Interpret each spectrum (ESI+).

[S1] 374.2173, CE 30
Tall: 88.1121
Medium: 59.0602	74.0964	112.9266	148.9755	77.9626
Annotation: Low-mass fragments fit 88.1121 C5H14N+, 74.0964 C4H12N+, 59.0602 C2H7N2+. The spectrum may be mixed. RT 840 s.

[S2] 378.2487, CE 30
Tall: 101.0593 [C5H9O2+]	99.0439 [C5H7O2+]	97.0648 [C6H9O+]	70.0584	59.0604
Annotation: Composition C18H36NO7+; not identified further. This scan alone may not settle the call. Estimated probability 0.91. The spectrum may be mixed. RT 841 s.

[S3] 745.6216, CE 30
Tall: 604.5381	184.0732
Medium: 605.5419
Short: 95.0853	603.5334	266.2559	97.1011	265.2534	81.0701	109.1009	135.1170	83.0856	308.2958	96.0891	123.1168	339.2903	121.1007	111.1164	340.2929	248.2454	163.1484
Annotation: Best ion formula, uncertain: C42H86N2O6P+. The spectrum may be mixed. RT 842 s.

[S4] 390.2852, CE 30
Tall: 149.0232 [C8H5O3+]
Medium: 71.0855 [C5H11+]
Short: 167.0338 [C8H7O4+]	57.0699 [C4H9+]	88.1120 [C5H14N+]	169.0862 [C9H13O3+]	171.8257
Annotation: Best ion formula, uncertain: C20H40NO6+. Another ion of the same compound would help confirm this. Estimated probability 0.72. The spectrum may be mixed. RT 840 s.

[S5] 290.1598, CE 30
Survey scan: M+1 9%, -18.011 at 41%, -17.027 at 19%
Tall: 169.0865 [C9H13O3+]
Medium: 227.1290	185.1162 [C10H17O3+]	154.8718	257.2076
Annotation: Best ion formula, uncertain: C13H24NO6+. Estimated probability 0.62. RT 840 s.
Structure candidates for C13H23NO6 [M+H]+, most likely first: diethyl 2-[(2S)-4-methyl-1-nitropentan-2-yl]propanedioate, CCOC(=O)C(C(=O)OCC)C(CC(C)C)C[N+](=O)[O-] 18%; something else 82%

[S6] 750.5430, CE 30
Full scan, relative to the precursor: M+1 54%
Tall: 184.0735 [C5H15NO4P+]
Medium: 359.2595 [C26H33N+•]	146.9824	88.1119 [C5H14N+]	392.2919 [C20H43NO4P+]	185.0776	294.3172	95.0855 [C7H11+]
Short: 80.0678	228.0866	121.1013 [C9H13+]
Annotation: Best ion formula, uncertain: C43H77NO7P+. Class: Glycerophospholipids. Estimated probability 0.82. RT 841 s.

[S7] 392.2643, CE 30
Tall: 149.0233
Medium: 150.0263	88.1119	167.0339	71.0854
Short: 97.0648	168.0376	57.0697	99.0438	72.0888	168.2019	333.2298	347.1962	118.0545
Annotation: Low-mass fragments fit 97.0648 C6H9O+, 88.1119 C5H14N+, 71.0854 C5H11+, 57.0697 C4H9+. The spectrum may be mixed. RT 840 s.

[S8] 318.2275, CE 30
Tall: 97.0648 [C6H9O+]	99.0441 [C5H7O2+]
Medium: 101.0595 [C5H9O2+]	115.0745 [C6H11O2+]	58.9060	212.2266	69.9346
Annotation: Best ion formula, uncertain: C16H32NO5+. Estimated probability 0.72. The spectrum may be mixed. RT 842 s.

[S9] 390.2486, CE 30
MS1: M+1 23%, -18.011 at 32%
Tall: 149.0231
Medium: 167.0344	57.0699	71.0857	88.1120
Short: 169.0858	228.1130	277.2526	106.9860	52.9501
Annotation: Low-mass fragments fit 169.0858 C9H13O3+, 88.1120 C5H14N+, 71.0857 C5H11+, 57.0699 C4H9+. RT 842 s.

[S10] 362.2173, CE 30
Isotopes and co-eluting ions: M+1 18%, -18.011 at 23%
Tall: 97.0649 [C6H9O+]	88.1120	169.0880 [C12H11N+•]	311.7063	106.1028	79.0195
Annotation: Best ion formula, uncertain: C17H32NO7+. This scan alone may not settle the call. Estimated probability 0.87. RT 841 s.

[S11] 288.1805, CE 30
Tall: 106.0862 [C4H12NO2+]	88.0756 [C4H10NO+]
Medium: 227.2020	85.9288
Annotation: Composition C14H26NO5+; not identified further. This scan alone may not settle the call. Estimated probability 0.96. The spectrum may be mixed. RT 840 s.

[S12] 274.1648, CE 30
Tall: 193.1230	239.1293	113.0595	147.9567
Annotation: Composition C13H24NO5+; not identified further. This scan alone may not settle the call. The spectrum may be mixed. RT 841 s.

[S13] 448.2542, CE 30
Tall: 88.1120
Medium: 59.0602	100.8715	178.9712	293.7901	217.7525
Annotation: Low-mass fragments fit 88.1120 C5H14N+, 59.0602 C2H7N2+. The spectrum may be mixed. RT 842 s.

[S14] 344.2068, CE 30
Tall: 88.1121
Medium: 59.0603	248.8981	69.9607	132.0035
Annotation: Best ion formula, uncertain: C17H30NO6+. Another ion of the same compound would help confirm this. Much of the strong signal is not assigned to this ion. The spectrum may be mixed. RT 841 s.

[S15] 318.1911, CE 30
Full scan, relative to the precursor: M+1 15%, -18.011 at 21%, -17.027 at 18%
Tall: 99.0439 [C5H7O2+]	157.0858 [C8H13O3+]	101.0598 [C5H9O2+]	115.0758 [C6H11O2+]	97.0647 [C6H9O+]	66.0357	52.0747	64.0372	165.8433
Annotation: Best ion formula, uncertain: C15H28NO6+. This scan alone may not settle the call. Estimated probability 0.75. RT 839 s.

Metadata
Sample origin: Caenorhabditis elegans
Mass spectrometer: Thermo Orbitrap ID-X Tribrid
Study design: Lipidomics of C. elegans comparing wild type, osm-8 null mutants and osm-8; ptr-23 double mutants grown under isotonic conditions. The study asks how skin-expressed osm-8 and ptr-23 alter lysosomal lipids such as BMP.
Time: day 1 adult
Medium: NGM plates with OP50, 51 mM NaCl
Method: positive mode lipidomics, C18
Material: whole worms (day 1 adults)
Genotype: osm-8(dr170) mutant
Study: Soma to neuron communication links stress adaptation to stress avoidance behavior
